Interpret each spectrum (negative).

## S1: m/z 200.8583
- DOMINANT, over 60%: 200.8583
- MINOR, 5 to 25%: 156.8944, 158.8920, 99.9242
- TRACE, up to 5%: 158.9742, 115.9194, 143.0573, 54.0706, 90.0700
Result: Likely inorganic or metal-containing ion. tR 24.9 min. Collision energy 21.5.

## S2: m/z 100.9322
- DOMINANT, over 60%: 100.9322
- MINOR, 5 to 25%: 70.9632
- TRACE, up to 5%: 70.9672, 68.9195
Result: Likely inorganic or metal-containing ion. tR 24.9 min. Collision energy 21.5.

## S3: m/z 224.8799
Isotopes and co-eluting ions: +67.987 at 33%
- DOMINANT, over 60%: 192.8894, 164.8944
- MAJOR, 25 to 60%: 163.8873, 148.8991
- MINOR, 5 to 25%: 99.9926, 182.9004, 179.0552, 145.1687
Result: Likely inorganic or metal-containing ion. tR 24.9 min. Collision energy 21.5.

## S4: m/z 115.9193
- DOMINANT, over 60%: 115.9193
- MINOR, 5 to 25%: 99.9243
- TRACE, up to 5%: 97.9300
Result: Likely inorganic or metal-containing ion. A better scan would help confirm this. tR 24.9 min. Collision energy 21.5.

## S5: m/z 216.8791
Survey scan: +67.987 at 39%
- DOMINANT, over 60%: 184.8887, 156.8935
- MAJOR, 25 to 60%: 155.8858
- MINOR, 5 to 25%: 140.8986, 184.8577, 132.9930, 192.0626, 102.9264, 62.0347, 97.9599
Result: Likely inorganic or metal-containing ion. tR 24.9 min. Collision energy 21.5.

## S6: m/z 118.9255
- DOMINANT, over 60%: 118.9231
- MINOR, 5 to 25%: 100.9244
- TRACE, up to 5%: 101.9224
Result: Likely inorganic or metal-containing ion. A better scan would help confirm this. The spectrum may be mixed. tR 24.9 min. Collision energy 21.5.

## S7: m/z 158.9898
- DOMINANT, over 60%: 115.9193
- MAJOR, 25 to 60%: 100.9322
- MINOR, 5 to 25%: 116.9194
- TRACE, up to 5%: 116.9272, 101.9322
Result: Likely inorganic or metal-containing ion. The spectrum may be mixed. tR 24.8 min. Collision energy 21.5.

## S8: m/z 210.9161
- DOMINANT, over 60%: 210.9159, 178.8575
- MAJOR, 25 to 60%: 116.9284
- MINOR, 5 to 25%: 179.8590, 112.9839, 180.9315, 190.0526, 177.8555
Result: Likely inorganic or metal-containing ion. The spectrum may be mixed. tR 24.9 min. Collision energy 21.5.

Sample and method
Organism or sample type: Solanum lycopersicum
Instrument: Thermo Q Exactive Plus Orbitrap
Preparation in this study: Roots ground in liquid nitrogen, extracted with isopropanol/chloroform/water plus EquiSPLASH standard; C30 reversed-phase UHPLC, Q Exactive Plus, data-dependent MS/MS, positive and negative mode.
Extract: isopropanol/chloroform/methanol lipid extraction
Method: C30 reversed phase, negative mode
Treatment: control (no waterlogging)
Strain: Moneymaker
Material: roots
Project: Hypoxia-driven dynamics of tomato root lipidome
